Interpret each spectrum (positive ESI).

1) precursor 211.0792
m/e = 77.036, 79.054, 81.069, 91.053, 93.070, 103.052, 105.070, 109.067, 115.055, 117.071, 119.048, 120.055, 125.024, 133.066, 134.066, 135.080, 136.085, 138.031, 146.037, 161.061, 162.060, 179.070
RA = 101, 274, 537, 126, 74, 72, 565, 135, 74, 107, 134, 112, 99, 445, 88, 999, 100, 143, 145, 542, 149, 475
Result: Ion formula probably C11H15O2S+. Eluted at 4.1 min.
Peaks: 161.061 C10H9O2+ loss of CH6S; 135.080 C9H11O+ loss of C2H4OS; 133.066 C9H9O+ loss of C2H6OS; 119.048 C8H7O+ loss of C3H8OS; 117.071 C9H9+ loss of C2H6O2S; 115.055 C9H7+ loss of C2H8O2S; 105.070 C8H9+ loss of C3H6O2S; 93.070 C7H9+ loss of C4H6O2S; 91.053 C7H7+ loss of C4H8O2S; 81.069 C6H9+ loss of C5H6O2S; 79.054 C6H7+ loss of C5H8O2S

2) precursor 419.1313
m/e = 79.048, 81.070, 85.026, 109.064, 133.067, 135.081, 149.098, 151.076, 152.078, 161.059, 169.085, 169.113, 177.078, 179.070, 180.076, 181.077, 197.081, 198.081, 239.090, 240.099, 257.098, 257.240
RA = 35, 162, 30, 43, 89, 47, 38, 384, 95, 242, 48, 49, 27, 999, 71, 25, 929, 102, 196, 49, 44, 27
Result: Ion formula probably C21H23O9+. Eluted at 4.3 min.
Peaks: 257.098 C19H13O+ loss of C2H10O8; 239.090 C12H15O5+ loss of C9H8O4; 197.081 C10H13O4+; 179.070 C10H11O3+; 169.085 C9H13O3+; 161.059 C10H9O2+; 151.076 C9H11O2+; 135.081 C9H11O+; 109.064 C7H9O+; 81.070 C6H9+

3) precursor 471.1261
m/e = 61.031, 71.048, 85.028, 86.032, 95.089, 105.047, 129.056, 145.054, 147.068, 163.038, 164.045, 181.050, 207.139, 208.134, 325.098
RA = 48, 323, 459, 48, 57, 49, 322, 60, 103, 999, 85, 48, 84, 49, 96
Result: Likely metal adduct ion. Eluted at 4.9 min.

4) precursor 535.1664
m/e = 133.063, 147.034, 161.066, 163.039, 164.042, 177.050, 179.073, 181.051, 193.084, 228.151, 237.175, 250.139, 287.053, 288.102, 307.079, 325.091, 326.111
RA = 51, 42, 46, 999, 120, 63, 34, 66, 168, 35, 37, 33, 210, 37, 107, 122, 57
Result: Ion formula probably C22H31O15+. Eluted at 6.9 min.
Possible structures for C22H30O15 [M+H]+ (probability): 0.10 O=C(C=Cc1ccc(O)c(O)c1)OCC1OC(OCC(O)C(O)C(O)C(O)C(=O)CO)C(O)C(O)C1O (in silico); 0.90 not listed
Peaks: 325.091 C15H17O8+; 307.079 C15H15O7+; 287.053 C15H11O6+; 193.084 C11H13O3+; 181.051 C9H9O4+; 163.039 C9H7O3+; 133.063 C9H9O+

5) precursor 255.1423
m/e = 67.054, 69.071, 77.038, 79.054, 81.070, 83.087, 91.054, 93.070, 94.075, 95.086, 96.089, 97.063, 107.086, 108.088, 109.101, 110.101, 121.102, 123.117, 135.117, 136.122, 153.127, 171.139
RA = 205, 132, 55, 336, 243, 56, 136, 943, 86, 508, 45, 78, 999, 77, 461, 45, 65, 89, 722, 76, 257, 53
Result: Ion formula probably C14H23O2S+. The call may need more than this one scan. Eluted at 12.9 min.
Peaks: 171.139 C10H19O2+ loss of C4H4S; 153.127 C10H17O+ loss of C4H6OS; 135.117 C10H15+ loss of C4H8O2S; 123.117 C9H15+ loss of C5H8O2S; 121.102 C9H13+ loss of C5H10O2S; 109.101 C8H13+ loss of C6H10O2S; 107.086 C8H11+ loss of C6H12O2S; 97.063 C6H9O+ loss of C8H14OS; 95.086 C7H11+ loss of C7H12O2S; 93.070 C7H9+ loss of C7H14O2S; 91.054 C7H7+ loss of C7H16O2S; 81.070 C6H9+ loss of C8H14O2S; 79.054 C6H7+ loss of C8H16O2S; 77.038 C6H5+ loss of C8H18O2S; 69.071 C5H9+ loss of C9H14O2S; 67.054 C5H7+ loss of C9H16O2S

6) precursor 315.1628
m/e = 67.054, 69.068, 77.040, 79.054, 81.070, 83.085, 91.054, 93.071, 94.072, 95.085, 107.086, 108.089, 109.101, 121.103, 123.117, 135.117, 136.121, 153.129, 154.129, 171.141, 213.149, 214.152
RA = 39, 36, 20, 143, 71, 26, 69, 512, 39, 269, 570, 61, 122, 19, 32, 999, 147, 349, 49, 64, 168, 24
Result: Ion formula probably C13H23N4O5+. The call may need more than this one scan. Eluted at 12.9 min.
Peaks: 153.129 C10H17O+ loss of C3H6N4O4; 135.117 C10H15+ loss of C3H8N4O5; 109.101 C8H13+; 107.086 C8H11+; 95.085 C7H11+; 93.071 C7H9+; 91.054 C7H7+; 81.070 C6H9+; 79.054 C6H7+

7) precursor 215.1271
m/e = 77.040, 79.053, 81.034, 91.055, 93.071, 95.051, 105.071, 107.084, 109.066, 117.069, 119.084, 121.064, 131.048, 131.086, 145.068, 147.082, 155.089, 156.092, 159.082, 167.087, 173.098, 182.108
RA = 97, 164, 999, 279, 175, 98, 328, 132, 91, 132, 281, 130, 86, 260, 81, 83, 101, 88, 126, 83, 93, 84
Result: Ion formula probably C11H19O4+. Eluted at 16.0 min.
Peaks: 147.082 C10H11O+ loss of CH8O3; 131.086 C10H11+ loss of CH8O4; 131.048 C9H7O+ loss of C2H12O3; 121.064 C8H9O+ loss of C3H10O3; 119.084 C9H11+ loss of C2H8O4; 117.069 C9H9+ loss of C2H10O4; 109.066 C7H9O+ loss of C4H10O3; 107.084 C8H11+ loss of C3H8O4; 105.071 C8H9+ loss of C3H10O4; 95.051 C6H7O+ loss of C5H12O3; 93.071 C7H9+ loss of C4H10O4; 91.055 C7H7+ loss of C4H12O4; 81.034 C5H5O+ loss of C6H14O3; 79.053 C6H7+ loss of C5H12O4; 77.040 C6H5+ loss of C5H14O4

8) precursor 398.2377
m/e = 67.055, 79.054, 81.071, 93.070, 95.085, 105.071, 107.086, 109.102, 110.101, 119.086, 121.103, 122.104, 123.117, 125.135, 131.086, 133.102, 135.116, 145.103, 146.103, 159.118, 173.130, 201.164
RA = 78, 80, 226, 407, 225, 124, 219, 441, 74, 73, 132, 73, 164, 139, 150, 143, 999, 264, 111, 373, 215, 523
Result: Ion formula probably C21H36NO4S+. Eluted at 16.4 min.
Peaks: 201.164 C15H21+ loss of C6H15NO4S; 173.130 C13H17+; 159.118 C12H15+; 145.103 C8H17S+; 135.116 C10H15+; 133.102 C10H13+; 131.086 C10H11+; 123.117 C9H15+; 121.103 C9H13+; 119.086 C9H11+; 109.102 C8H13+; 107.086 C8H11+; 95.085 C7H11+; 93.070 C7H9+; 81.071 C6H9+; 79.054 C6H7+; 67.055 C5H7+

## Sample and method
Sample origin: Eremophila deserti
Acquired on: micrOTOF-Q II
Setting: widespread
Material: leaf extract
Phylogenetic clade: ag
Data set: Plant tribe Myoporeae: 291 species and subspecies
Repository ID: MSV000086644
